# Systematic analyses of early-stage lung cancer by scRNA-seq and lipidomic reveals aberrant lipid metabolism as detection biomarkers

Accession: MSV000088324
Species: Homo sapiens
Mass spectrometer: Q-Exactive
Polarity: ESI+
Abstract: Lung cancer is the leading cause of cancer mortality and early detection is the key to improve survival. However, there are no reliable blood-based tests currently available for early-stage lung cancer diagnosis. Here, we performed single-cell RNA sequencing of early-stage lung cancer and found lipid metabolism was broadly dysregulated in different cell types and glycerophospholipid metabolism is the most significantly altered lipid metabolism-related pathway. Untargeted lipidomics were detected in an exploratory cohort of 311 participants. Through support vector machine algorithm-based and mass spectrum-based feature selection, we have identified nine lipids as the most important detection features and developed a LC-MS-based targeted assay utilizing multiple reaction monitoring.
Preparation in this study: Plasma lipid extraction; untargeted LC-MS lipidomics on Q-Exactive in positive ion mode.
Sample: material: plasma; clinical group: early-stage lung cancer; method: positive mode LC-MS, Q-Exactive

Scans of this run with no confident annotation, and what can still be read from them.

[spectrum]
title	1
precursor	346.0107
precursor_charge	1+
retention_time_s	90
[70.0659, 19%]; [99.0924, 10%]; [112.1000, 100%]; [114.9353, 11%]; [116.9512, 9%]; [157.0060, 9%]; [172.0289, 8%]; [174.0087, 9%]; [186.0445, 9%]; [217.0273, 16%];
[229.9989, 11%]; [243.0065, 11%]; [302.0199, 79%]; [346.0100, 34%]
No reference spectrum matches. No confident formula. Small ions: 99.0924 C5H11N2+, 70.0659 C4H8N+.

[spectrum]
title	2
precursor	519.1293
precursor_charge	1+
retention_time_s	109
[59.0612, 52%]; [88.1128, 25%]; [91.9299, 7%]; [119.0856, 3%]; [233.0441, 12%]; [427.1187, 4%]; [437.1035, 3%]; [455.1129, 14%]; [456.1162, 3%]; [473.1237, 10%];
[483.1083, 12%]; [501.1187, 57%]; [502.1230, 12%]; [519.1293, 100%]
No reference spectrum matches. Candidate ion formulas, none certain: C16H27N2O17+, score 0.61. Assuming C16H27N2O17+: main product ions: 501.1187 C16H25N2O16+, 483.1083 C16H23N2O15+, 473.1237 C15H25N2O15+, 233.0441 C12H9O5+, 119.0856 C9H11+, 88.1128 C5H14N+, 59.0612 C2H7N2+. Losses from the precursor: H2O to 501.1187, 2 H2O to 483.1083, CH2O2 to 473.1237.

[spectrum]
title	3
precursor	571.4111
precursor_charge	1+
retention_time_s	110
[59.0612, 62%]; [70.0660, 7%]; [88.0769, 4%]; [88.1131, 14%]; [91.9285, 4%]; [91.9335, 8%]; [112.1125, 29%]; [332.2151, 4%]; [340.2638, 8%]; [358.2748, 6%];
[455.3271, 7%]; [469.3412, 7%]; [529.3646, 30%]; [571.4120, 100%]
Tentatively C=CC[N+]1(C2CC3C4CCC5CC(OC(C)=O)C(N6CCOCC6)CC5(C)C4CCC3(C)C2OC(C)=O)CCCC1 (C34H55N2O5, [M]+).
Ranked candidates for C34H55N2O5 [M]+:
- C=CC[N+]1(C2CC3C4CCC5CC(OC(C)=O)C(N6CCOCC6)CC5(C)C4CCC3(C)C2OC(C)=O)CCCC1, p=63%
- something else, p=37%
Peak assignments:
- 59.0612 C2H7N2+
- 70.0660 C4H8N+
- 88.0769 C4H10NO+
- 88.1131 C5H14N+
- 112.1125 C7H14N+
- 340.2638 C23H34NO+
- 358.2748 C23H36NO2+
- 455.3271 C28H43N2O3+
- 469.3412 C29H45N2O3+
- 529.3646 C31H49N2O5+ loss of C3H6
- 571.4120 C34H55N2O5+ (precursor)

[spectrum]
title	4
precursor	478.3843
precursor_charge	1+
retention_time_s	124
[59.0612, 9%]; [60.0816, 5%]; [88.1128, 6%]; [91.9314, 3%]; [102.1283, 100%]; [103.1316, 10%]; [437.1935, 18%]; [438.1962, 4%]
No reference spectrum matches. No confident formula. Small ions: 102.1283 C6H16N+, 88.1128 C5H14N+, 59.0612 C2H7N2+.

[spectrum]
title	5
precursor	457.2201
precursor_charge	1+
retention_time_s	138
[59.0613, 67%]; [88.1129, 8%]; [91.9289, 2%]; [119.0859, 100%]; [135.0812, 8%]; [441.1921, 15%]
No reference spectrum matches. Candidate ion formulas, none certain: C21H33N2O9+, score 0.12. Small ions: 119.0859 C9H11+, 88.1129 C5H14N+, 59.0613 C2H7N2+.

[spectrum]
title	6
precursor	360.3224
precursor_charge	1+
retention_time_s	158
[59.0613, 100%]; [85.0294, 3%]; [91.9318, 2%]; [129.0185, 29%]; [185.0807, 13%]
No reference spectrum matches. Candidate ion formulas, none certain: C19H42N3O3+, score 0.50. Small ions: 59.0613 C2H7N2+.

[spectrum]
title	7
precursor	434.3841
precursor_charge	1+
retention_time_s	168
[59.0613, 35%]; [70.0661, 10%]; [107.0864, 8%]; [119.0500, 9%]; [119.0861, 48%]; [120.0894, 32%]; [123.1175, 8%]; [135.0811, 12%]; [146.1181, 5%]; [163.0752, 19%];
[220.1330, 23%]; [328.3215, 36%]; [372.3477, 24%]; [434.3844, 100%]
Best ion formula, uncertain: C24H52NO5+.
Ranked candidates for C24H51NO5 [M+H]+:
- CCCCCCCCCCCCCCN(CCOCCO)CCOCCOCCO (in silico), p=22%
- something else, p=78%
Peak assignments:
- 70.0661 C4H8N+
- 107.0864 C8H11+
- 119.0500 C8H7O+
- 119.0861 C9H11+
- 123.1175 C9H15+
- 135.0811 C9H11O+
- 146.1181 C7H16NO2+
- 328.3215 C20H42NO2+
- 372.3477 C22H46NO3+ loss of C2H6O2
- 434.3844 C24H52NO5+ (precursor)

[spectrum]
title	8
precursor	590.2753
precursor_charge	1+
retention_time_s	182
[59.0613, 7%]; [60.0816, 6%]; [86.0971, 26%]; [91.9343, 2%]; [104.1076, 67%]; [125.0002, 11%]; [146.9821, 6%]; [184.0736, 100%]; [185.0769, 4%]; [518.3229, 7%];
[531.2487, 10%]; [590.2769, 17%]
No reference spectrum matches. No confident formula. Small ions: 104.1076 C5H14NO+, 86.0971 C5H12N+, 60.0816 C3H10N+, 59.0613 C2H7N2+.

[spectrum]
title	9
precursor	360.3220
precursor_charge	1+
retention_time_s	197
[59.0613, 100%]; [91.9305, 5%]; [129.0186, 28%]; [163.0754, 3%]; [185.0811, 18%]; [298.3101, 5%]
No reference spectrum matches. Candidate ion formulas, none certain: C19H42N3O3+, score 0.47. Small ions: 59.0613 C2H7N2+.

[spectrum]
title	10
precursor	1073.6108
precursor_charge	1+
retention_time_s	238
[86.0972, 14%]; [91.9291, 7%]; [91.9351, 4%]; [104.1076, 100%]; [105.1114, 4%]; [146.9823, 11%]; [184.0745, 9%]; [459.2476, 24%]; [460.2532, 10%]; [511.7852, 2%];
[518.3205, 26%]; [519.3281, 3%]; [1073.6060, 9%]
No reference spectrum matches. No confident formula. Small ions: 104.1076 C5H14NO+, 86.0972 C5H12N+.

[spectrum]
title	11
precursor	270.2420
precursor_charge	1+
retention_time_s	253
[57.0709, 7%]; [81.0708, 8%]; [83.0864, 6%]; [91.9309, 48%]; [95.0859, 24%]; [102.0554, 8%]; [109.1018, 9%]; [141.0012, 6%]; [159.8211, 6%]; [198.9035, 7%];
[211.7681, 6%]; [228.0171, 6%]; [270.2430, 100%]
Best ion formula, uncertain: C16H32NO2+.

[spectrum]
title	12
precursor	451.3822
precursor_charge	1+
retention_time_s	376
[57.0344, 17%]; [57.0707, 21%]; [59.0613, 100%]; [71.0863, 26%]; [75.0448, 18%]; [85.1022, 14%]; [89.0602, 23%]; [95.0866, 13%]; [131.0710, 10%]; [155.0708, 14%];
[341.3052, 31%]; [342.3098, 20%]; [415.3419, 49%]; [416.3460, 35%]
Best ion formula, uncertain: C24H52NO6+. What was isolated is the M+1 isotope of that ion.

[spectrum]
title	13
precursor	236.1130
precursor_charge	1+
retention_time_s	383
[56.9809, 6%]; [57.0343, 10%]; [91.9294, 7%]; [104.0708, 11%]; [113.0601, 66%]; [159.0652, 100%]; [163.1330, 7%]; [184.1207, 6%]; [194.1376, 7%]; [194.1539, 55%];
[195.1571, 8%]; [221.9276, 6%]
[M+NH4]+ of C9H14O6; probably triacetin, CC(=O)OCC(COC(C)=O)OC(C)=O or a near isomer.
Ranked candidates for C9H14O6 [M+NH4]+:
- triacetin, CC(=O)OCC(COC(C)=O)OC(C)=O, p=40%
- 1,1-diacetyloxypropan-2-yl acetate, CC(=O)OC(C)C(OC(C)=O)OC(C)=O, p=4%
- something else, p=56%
Peak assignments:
- 57.0343 C3H5O+
- 113.0601 C6H9O2+
- 159.0652 C7H11O4+ loss of C2H7NO2

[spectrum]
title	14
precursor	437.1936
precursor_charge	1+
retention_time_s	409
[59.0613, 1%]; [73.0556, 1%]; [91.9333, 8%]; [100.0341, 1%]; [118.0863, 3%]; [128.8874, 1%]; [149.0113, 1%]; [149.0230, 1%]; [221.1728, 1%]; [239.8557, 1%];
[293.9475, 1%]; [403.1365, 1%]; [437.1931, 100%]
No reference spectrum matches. No confident formula. Small ions: 118.0863 C5H12NO2+, 59.0613 C2H7N2+.

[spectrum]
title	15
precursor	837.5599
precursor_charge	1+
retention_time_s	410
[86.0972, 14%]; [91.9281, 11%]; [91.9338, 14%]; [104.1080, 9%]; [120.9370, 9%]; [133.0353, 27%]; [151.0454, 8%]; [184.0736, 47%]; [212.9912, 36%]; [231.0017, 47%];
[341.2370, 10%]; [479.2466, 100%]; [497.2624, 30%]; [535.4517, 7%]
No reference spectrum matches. No confident formula. Small ions: 104.1080 C5H14NO+, 86.0972 C5H12N+.

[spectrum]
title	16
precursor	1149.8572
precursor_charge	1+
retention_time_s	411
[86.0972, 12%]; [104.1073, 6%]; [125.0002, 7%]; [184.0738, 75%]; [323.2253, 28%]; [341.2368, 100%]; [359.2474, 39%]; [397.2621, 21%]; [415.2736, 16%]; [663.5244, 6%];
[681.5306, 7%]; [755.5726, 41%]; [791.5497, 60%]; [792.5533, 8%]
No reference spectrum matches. No confident formula. Small ions: 104.1073 C5H14NO+, 86.0972 C5H12N+.

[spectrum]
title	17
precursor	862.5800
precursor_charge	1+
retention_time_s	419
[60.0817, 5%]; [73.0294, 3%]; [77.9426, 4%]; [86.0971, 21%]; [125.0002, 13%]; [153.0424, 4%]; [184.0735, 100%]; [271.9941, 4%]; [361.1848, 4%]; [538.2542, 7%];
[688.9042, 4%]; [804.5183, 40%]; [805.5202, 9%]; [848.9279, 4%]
Ion C45H85NO12P+, likely [M+H]+ of C45H84NO12P; structure open.
Peak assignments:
- 60.0817 C3H10N+
- 86.0971 C5H12N+
- 125.0002 C2H6O4P+

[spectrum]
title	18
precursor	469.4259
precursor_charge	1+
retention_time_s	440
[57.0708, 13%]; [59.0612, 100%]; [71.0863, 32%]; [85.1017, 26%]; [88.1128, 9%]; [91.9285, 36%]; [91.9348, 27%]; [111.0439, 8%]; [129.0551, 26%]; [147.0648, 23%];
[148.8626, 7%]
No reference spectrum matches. No confident formula. Small ions: 88.1128 C5H14N+, 85.1017 C6H13+, 71.0863 C5H11+, 59.0612 C2H7N2+, 57.0708 C4H9+.

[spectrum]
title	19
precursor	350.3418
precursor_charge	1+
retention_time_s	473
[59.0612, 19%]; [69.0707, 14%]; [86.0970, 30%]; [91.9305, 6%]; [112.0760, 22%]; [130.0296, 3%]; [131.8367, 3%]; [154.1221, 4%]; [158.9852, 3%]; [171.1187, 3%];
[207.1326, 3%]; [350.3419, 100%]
Ion C23H44NO+, likely [M+H]+ of C23H43NO; structure open.
Peak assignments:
- 69.0707 C5H9+
- 86.0970 C5H12N+
- 112.0760 C6H10NO+
- 350.3419 C23H44NO+ (precursor)

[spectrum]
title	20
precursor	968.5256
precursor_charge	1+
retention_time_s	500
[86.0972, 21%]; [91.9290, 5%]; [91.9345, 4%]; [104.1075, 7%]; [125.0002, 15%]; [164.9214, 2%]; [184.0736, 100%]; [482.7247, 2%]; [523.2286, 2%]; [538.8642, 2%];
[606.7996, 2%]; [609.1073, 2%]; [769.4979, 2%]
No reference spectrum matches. No confident formula. Small ions: 104.1075 C5H14NO+, 86.0972 C5H12N+.

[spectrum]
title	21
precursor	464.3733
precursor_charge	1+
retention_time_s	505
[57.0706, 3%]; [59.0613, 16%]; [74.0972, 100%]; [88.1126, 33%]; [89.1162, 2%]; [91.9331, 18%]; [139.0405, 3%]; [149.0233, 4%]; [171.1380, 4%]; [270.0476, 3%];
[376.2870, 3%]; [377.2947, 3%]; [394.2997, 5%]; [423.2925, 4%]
Best ion formula, uncertain: C28H50NO4+. A better scan would help confirm this.
Peak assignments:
- 74.0972 C4H12N+
- 88.1126 C5H14N+
- 171.1380 C10H19O2+
- 394.2997 C23H40NO4+ loss of C5H10

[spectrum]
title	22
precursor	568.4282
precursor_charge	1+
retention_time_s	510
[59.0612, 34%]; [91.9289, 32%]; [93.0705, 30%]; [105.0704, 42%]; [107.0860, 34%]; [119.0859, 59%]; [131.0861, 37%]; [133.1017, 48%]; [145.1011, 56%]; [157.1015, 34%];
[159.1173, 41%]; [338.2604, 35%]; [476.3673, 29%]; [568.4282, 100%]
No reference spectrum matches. No confident formula. Small ions: 159.1173 C12H15+, 133.1017 C10H13+, 131.0861 C10H11+, 119.0859 C9H11+, 107.0860 C8H11+, 105.0704 C8H9+, 93.0705 C7H9+, 59.0612 C2H7N2+.

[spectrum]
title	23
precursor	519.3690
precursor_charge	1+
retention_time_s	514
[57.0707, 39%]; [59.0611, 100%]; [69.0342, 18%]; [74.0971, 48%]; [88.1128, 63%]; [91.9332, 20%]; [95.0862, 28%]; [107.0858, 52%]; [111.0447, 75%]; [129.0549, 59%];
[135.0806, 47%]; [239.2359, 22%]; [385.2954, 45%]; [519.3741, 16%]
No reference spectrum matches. No confident formula. Small ions: 107.0858 C8H11+, 95.0862 C7H11+, 88.1128 C5H14N+, 74.0971 C4H12N+, 59.0611 C2H7N2+, 57.0707 C4H9+.

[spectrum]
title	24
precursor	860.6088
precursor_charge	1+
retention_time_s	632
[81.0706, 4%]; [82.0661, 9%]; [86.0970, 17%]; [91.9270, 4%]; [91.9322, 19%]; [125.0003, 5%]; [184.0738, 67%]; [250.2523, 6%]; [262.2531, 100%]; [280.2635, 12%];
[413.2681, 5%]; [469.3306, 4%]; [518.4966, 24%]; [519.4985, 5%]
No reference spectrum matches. No confident formula. Small ions: 86.0970 C5H12N+, 82.0661 C5H8N+.

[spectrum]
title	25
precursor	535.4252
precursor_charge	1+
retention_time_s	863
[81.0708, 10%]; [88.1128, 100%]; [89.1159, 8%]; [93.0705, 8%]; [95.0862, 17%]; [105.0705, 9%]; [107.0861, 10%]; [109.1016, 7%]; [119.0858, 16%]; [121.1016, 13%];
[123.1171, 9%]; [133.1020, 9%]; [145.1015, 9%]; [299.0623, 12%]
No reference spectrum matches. Candidate ion formulas, none certain: C35H55N2O2+, score 0.22. Small ions: 133.1020 C10H13+, 123.1171 C9H15+, 121.1016 C9H13+, 119.0858 C9H11+, 109.1016 C8H13+, 107.0861 C8H11+, 105.0705 C8H9+, 95.0862 C7H11+, 93.0705 C7H9+, 88.1128 C5H14N+, 81.0708 C6H9+.

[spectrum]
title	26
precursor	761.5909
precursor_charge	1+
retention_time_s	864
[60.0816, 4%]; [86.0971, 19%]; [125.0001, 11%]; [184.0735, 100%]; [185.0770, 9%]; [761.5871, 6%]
Probably PC 34:1, C42H82NO8P, as [M+H]+. What was isolated is the M+1 isotope of that ion.

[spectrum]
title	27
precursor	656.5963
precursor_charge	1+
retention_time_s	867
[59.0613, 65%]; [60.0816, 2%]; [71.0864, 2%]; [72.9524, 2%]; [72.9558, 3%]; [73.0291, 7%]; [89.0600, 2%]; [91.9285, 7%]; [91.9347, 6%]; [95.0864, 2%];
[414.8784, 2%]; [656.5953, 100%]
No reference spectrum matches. No confident formula. Small ions: 73.0291 C3H5O2+, 59.0613 C2H7N2+.

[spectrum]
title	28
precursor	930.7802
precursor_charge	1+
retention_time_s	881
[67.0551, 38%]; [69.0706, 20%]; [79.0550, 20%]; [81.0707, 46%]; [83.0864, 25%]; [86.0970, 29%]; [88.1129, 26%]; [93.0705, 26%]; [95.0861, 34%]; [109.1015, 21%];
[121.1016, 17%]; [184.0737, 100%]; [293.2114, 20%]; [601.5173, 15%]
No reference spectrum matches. No confident formula. Small ions: 121.1016 C9H13+, 109.1015 C8H13+, 95.0861 C7H11+, 93.0705 C7H9+, 88.1129 C5H14N+, 86.0970 C5H12N+, 83.0864 C6H11+, 81.0707 C6H9+, 79.0550 C6H7+, 69.0706 C5H9+, 67.0551 C5H7+.

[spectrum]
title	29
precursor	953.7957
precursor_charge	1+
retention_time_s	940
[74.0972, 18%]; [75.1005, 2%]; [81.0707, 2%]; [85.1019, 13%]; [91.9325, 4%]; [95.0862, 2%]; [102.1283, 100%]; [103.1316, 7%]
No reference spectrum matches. No confident formula. Small ions: 102.1283 C6H16N+, 85.1019 C6H13+, 74.0972 C4H12N+.
